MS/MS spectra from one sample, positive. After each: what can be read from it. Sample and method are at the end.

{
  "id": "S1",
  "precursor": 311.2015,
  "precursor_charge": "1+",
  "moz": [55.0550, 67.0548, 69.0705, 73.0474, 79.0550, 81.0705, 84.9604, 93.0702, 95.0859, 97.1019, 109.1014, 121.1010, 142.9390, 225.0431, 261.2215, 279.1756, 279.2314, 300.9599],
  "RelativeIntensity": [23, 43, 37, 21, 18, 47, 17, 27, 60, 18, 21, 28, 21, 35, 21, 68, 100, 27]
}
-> Precursor loses CH4O to 279.1756. By mass alone: 121.1010 C9H13+, 109.1014 C8H13+, 97.1019 C7H13+, 95.0859 C7H11+, 93.0702 C7H9+, 81.0705 C6H9+, 79.0550 C6H7+, 69.0705 C5H9+, 67.0548 C5H7+, 55.0550 C4H7+. No formula scored well. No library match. The spectrum may be mixed. Eluted at 7.3 min. CE 40.

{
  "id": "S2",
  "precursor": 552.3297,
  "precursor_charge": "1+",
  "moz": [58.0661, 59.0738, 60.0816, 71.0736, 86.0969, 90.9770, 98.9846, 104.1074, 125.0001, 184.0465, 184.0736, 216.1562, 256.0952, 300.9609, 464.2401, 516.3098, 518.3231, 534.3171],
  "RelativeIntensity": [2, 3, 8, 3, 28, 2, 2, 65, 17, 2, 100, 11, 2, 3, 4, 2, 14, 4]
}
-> Tentatively the lipid LPC 18:2;O2 (C26H50NO9P, [M+H]+). Estimated probability 0.89. Eluted at 7.3 min. CE 40.
Assigned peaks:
- 184.0736 C5H15NO4P+
- 125.0001 C2H6O4P+
- 104.1074 C5H14NO+
- 86.0969 C5H12N+
- 60.0816 C3H10N+

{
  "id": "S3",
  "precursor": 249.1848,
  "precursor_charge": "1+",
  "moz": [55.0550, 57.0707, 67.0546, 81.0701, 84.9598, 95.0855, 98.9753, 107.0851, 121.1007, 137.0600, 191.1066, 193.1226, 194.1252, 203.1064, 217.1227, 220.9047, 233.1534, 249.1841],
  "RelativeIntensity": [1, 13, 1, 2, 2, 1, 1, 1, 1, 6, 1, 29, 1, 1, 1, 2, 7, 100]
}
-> [M+H]+ of C16H24O2; best candidate, uncertain: 3',5'-Bis(tert-butyl)-4'-hydroxyacetophenone, CC(=O)c1cc(C(C)(C)C)c(O)c(C(C)(C)C)c1. Estimated probability 0.61. Eluted at 7.3 min. CE 40.
Possible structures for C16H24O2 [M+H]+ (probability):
- 3',5'-Bis(tert-butyl)-4'-hydroxyacetophenone, CC(=O)c1cc(C(C)(C)C)c(O)c(C(C)(C)C)c1 0.61
- none of these 0.39
Assigned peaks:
- 249.1841 C16H25O2+ precursor
- 233.1534 C15H21O2+ (loss of CH4)
- 193.1226 C12H17O2+ (loss of C4H8)
- 137.0600 C8H9O2+
- 81.0701 C6H9+
- 57.0707 C4H9+

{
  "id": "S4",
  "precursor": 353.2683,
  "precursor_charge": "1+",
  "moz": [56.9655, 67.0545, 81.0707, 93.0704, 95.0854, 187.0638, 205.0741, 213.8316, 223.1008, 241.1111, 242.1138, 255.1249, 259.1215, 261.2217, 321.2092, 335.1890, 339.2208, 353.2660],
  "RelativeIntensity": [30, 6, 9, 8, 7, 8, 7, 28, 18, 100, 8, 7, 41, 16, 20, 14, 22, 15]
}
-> The ion is C21H37O4+. This scan alone may not settle the call. Much of the strong signal is not assigned to this ion. The spectrum may be mixed. Eluted at 7.3 min. CE 40.

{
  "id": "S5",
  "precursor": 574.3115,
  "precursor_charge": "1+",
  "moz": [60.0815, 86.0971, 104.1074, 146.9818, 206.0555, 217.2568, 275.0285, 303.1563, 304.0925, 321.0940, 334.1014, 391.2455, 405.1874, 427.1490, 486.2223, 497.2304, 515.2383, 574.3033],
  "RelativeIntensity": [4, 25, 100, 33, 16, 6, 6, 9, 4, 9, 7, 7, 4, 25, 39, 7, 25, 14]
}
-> Tentatively the lipid LPC 18:2;O2 (C26H50NO9P, [M+Na]+). Estimated probability 0.56. Eluted at 7.3 min. CE 40.
Assigned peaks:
- 515.2383 C23H41NaO9P+ (loss of C3H9N)
- 486.2223 C21H38NNaO8P+ (loss of C5H12O)
- 391.2455 C21H36NaO5+
- 304.0925 C10H20NNaO6P+
- 206.0555 C5H14NNaO4P+
- 146.9818 C2H5NaO4P+
- 104.1074 C5H14NO+
- 86.0971 C5H12N+
- 60.0815 C3H10N+

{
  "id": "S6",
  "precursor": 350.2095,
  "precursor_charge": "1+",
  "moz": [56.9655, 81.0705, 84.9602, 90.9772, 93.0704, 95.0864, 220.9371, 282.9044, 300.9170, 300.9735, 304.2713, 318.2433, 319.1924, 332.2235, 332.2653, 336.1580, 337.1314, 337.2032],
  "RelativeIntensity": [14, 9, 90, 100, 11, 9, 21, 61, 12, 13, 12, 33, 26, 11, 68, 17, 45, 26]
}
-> By mass alone: 95.0864 C7H11+, 93.0704 C7H9+, 81.0705 C6H9+. No formula scored well. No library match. The spectrum may be mixed. Eluted at 7.3 min. CE 40.

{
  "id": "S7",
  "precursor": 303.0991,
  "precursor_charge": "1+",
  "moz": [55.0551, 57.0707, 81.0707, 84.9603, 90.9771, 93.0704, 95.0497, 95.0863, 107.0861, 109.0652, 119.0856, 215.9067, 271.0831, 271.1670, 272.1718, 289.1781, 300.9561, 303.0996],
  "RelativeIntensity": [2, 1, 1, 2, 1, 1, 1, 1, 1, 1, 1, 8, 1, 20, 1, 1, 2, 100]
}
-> By mass alone: 109.0652 C7H9O+, 107.0861 C8H11+, 95.0863 C7H11+, 95.0497 C6H7O+, 81.0707 C6H9+, 55.0551 C4H7+. No formula scored well. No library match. Eluted at 7.3 min. CE 40.

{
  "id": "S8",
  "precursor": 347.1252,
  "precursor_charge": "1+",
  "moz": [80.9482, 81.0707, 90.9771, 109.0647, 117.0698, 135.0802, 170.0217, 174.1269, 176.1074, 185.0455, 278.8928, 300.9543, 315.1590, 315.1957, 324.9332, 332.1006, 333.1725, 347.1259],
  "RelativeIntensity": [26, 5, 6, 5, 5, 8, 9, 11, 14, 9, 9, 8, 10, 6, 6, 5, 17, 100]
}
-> By mass alone: 117.0698 C9H9+, 81.0707 C6H9+. No formula scored well. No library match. The spectrum may be mixed. Eluted at 7.3 min. CE 40.

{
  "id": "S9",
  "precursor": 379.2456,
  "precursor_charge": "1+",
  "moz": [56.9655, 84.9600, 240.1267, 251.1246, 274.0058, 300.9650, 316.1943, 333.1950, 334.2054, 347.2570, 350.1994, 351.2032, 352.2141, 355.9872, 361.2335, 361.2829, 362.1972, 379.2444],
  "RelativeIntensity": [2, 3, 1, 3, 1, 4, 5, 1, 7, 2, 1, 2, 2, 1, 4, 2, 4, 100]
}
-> Tentative composition C20H36NaO5+. Eluted at 7.3 min. CE 40.

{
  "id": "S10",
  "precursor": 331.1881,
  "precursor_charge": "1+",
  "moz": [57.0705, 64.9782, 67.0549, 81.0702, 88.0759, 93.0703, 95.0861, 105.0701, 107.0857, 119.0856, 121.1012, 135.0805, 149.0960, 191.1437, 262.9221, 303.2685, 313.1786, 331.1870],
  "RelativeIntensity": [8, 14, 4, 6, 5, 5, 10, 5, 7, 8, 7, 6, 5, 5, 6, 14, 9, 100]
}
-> C18H28NaO4+; most likely C18H28O4 as [M+Na]+. No structure assigned. Estimated probability 0.80. Eluted at 7.3 min. CE 40.
Assigned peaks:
- 331.1870 C18H28NaO4+ precursor
- 313.1786 C18H26NaO3+ (loss of H2O)
- 191.1437 C13H19O+
- 149.0960 C10H13O+
- 135.0805 C9H11O+
- 121.1012 C9H13+
- 119.0856 C9H11+
- 107.0857 C8H11+
- 105.0701 C8H9+
- 95.0861 C7H11+
- 93.0703 C7H9+
- 81.0702 C6H9+
- 67.0549 C5H7+
- 57.0705 C4H9+

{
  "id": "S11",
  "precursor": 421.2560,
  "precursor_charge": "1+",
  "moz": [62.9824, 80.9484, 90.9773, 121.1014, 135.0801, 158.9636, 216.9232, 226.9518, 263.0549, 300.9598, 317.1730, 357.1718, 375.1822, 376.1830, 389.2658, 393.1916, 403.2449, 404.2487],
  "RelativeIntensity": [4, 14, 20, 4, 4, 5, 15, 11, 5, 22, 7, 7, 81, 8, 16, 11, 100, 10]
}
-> Tentative composition C22H38NaO6+. This ion alone may not settle the call. Eluted at 7.3 min. CE 40.

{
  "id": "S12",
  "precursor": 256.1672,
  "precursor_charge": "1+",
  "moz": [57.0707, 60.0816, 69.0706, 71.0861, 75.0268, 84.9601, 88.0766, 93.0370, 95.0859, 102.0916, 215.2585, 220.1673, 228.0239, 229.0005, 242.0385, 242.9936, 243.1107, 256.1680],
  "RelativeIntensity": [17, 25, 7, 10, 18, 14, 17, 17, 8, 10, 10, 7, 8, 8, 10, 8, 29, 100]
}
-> By mass alone: 102.0916 C5H12NO+, 95.0859 C7H11+, 88.0766 C4H10NO+, 71.0861 C5H11+, 69.0706 C5H9+, 60.0816 C3H10N+, 57.0707 C4H9+. No formula scored well. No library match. The spectrum may be mixed. Eluted at 7.3 min. CE 40.

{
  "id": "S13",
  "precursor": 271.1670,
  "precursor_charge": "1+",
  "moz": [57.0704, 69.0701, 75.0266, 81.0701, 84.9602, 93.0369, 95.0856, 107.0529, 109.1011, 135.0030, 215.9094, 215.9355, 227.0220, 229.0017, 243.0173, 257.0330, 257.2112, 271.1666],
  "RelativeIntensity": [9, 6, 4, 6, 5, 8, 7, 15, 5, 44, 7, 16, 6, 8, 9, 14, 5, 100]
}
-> The ion is C16H24NaO2+. This ion alone may not settle the call. Eluted at 7.3 min. CE 40.

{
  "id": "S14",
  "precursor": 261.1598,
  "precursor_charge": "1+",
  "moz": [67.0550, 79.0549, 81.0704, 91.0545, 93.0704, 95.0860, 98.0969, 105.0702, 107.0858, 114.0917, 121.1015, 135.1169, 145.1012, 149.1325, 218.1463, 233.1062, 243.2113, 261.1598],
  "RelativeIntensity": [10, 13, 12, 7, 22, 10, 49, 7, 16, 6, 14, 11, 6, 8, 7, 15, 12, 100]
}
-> C15H21N2O2+; most likely C15H20N2O2 as [M+H]+. No structure assigned. Estimated probability 0.76. The spectrum may be mixed. Eluted at 7.3 min. CE 40.
Assigned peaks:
- 261.1598 C15H21N2O2+ precursor
- 149.1325 C11H17+
- 145.1012 C11H13+
- 135.1169 C10H15+
- 121.1015 C9H13+
- 114.0917 C6H12NO+
- 107.0858 C8H11+
- 105.0702 C8H9+
- 98.0969 C6H12N+
- 95.0860 C7H11+
- 93.0704 C7H9+
- 91.0545 C7H7+
- 81.0704 C6H9+
- 79.0549 C6H7+
- 67.0550 C5H7+

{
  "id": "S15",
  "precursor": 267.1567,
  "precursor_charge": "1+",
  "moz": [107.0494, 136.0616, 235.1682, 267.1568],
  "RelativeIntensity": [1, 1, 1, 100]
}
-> Tentative composition C13H24NaO4+. This ion alone may not settle the call. Eluted at 7.3 min. CE 40.

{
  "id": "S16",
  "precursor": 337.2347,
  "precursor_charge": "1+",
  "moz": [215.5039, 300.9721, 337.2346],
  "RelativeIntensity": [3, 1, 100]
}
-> The ion is C18H34NaO4+. This ion alone may not settle the call. Eluted at 7.3 min. CE 40.

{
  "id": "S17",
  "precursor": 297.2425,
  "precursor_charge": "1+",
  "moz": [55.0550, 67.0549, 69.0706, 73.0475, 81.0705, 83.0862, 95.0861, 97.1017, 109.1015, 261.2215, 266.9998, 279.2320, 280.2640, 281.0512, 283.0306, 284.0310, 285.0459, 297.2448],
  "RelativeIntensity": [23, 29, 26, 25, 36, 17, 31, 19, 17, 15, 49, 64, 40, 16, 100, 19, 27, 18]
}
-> The ion is C18H33O3+. Estimated probability 1.00. The spectrum may be mixed. Eluted at 7.3 min. CE 40.
Assigned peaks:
- 297.2448 C18H33O3+ precursor
- 279.2320 C18H31O2+ (loss of H2O)
- 261.2215 C18H29O+ (loss of 2 H2O)
- 109.1015 C8H13+
- 97.1017 C7H13+
- 95.0861 C7H11+
- 83.0862 C6H11+
- 81.0705 C6H9+
- 69.0706 C5H9+
- 67.0549 C5H7+
- 55.0550 C4H7+

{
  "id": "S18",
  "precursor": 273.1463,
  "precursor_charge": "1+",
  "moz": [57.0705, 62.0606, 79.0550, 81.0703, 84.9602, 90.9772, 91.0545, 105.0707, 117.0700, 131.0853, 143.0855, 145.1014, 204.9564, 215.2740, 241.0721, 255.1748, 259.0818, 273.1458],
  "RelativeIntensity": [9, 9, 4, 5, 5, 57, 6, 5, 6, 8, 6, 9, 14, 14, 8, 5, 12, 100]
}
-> By mass alone: 145.1014 C11H13+, 131.0853 C10H11+, 117.0700 C9H9+, 105.0707 C8H9+, 91.0545 C7H7+, 81.0703 C6H9+, 79.0550 C6H7+, 62.0606 C2H8NO+, 57.0705 C4H9+. No formula scored well. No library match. The spectrum may be mixed. Eluted at 7.3 min. CE 40.

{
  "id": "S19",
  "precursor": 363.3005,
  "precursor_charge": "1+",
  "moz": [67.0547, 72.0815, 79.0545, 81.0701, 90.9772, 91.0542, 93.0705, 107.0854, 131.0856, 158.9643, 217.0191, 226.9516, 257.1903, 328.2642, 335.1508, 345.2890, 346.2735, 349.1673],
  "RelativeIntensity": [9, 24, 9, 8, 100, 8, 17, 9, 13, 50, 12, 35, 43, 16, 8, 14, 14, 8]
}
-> Tentative composition C22H39N2O2+. This ion alone may not settle the call. The spectrum may be mixed. Eluted at 7.3 min. CE 40.

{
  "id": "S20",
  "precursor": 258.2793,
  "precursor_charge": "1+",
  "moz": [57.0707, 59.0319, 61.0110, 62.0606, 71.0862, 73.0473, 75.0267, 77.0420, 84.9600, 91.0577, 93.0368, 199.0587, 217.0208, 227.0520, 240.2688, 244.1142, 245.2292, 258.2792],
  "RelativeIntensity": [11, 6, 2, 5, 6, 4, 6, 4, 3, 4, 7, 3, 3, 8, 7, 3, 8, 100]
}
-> C16H36NO+; most likely C16H35NO as [M+H]+. No structure assigned. The spectrum may be mixed. Eluted at 7.3 min. CE 40.

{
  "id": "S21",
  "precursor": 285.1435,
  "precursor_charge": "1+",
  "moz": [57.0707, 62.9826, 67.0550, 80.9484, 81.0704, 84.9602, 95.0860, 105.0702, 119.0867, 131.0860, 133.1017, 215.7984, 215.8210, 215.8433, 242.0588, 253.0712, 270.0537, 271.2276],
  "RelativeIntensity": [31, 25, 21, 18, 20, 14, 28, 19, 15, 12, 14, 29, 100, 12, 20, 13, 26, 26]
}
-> By mass alone: 133.1017 C10H13+, 131.0860 C10H11+, 105.0702 C8H9+, 95.0860 C7H11+, 81.0704 C6H9+, 67.0550 C5H7+, 57.0707 C4H9+. No formula scored well. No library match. The spectrum may be mixed. Eluted at 7.3 min. CE 40.

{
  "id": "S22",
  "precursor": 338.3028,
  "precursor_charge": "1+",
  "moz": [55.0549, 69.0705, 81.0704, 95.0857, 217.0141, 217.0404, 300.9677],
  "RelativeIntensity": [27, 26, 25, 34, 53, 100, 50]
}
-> The ion is C19H41NNaO2+. This ion alone may not settle the call. The spectrum may be mixed. Eluted at 7.3 min. CE 40.

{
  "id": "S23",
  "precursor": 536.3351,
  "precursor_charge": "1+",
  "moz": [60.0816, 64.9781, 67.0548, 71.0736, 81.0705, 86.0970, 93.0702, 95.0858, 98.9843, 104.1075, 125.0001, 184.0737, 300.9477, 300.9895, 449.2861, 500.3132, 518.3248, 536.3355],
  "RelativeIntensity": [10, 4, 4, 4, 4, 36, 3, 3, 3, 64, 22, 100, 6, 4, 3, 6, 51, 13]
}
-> Tentatively the lipid LPC 18:2;O (C26H50NO8P, [M+H]+). Estimated probability 0.93. Eluted at 7.3 min. CE 40.
Assigned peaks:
- 536.3355 C26H51NO8P+ precursor
- 518.3248 C26H49NO7P+ (loss of H2O)
- 500.3132 C26H47NO6P+ (loss of 2 H2O)
- 184.0737 C5H15NO4P+
- 125.0001 C2H6O4P+
- 104.1075 C5H14NO+
- 86.0970 C5H12N+
- 60.0816 C3H10N+

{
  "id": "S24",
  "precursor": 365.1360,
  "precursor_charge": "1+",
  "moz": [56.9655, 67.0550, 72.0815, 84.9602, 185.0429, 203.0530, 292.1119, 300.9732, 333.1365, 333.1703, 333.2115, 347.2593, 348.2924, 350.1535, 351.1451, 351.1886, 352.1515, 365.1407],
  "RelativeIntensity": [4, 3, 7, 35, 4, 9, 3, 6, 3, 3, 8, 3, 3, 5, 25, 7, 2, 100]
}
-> By mass alone: 72.0815 C4H10N+, 67.0550 C5H7+. No formula scored well. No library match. The spectrum may be mixed. Eluted at 7.3 min. CE 40.

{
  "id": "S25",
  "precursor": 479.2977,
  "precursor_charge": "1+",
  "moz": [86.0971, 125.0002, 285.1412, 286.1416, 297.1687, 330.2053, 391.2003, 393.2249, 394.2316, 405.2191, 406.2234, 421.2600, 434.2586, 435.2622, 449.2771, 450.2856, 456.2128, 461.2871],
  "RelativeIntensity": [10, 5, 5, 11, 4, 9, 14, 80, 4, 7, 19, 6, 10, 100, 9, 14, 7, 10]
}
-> By mass alone: 86.0971 C5H12N+. No formula scored well. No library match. The spectrum may be mixed. Eluted at 7.3 min. CE 40.

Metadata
Sample origin: Triticum aestivum
MS platform: Thermo Q Exactive HF-X Orbitrap
Material: grain
Strain: Zhoumai 22
Extract: 80% methanol
Method: positive polarity, C18
This injection: cultivar: ZM22; sample source: wheat grains
Dataset: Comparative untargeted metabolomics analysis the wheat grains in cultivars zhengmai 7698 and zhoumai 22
